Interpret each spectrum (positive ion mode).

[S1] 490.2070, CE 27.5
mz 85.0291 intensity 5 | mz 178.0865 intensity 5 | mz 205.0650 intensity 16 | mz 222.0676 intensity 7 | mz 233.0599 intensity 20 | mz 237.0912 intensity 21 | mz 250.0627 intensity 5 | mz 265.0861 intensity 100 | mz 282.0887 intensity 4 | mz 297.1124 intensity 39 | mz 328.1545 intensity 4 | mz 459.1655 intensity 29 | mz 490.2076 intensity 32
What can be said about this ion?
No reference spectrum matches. Candidate ion formulas, none certain: C25H32NO9+, score 0.87. Under C25H32NO9+: peaks explained: 459.1655 C24H27O9+, 297.1124 C18H17O4+, 265.0861 C17H13O3+, 237.0912 C16H13O2+, 233.0599 C16H9O2+, 205.0650 C15H9O+, 178.0865 C10H12NO2+, 85.0291 C4H5O2+. Mass differences fit CH5N to 459.1655.

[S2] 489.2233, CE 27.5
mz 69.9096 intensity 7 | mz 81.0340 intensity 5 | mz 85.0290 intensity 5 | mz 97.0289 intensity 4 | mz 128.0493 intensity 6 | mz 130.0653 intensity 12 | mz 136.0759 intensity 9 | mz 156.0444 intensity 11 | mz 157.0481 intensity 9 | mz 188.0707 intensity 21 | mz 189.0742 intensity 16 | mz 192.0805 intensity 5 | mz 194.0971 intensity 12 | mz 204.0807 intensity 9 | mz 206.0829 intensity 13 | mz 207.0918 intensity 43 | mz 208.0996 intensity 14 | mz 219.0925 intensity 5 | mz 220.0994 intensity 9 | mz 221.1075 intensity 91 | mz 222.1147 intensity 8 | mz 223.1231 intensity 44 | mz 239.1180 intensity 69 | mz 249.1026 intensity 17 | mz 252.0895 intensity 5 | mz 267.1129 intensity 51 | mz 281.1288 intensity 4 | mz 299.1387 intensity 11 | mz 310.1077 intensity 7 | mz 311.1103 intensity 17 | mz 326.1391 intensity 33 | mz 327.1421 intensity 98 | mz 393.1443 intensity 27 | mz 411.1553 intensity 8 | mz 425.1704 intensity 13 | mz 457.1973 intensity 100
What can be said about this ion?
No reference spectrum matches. Formula: undetermined. Mass differences fit CH4O to 457.1973. Low-mass fragments fit 136.0759 C8H10NO+, 130.0653 C9H8N+, 128.0493 C9H6N+, 85.0290 C4H5O2+, 81.0340 C5H5O+.

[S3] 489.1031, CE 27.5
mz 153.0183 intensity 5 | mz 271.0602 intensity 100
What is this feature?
Ion formula probably C23H21O12+.
Assigned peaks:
- 271.0602 C15H11O5+
- 153.0183 C7H5O4+

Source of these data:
Organism listed for the study: Erythrina variegata
MS platform: Q Exactive
Data set: Reference metabolome of Erythrina variegata, several tissues, redundant spectra removed
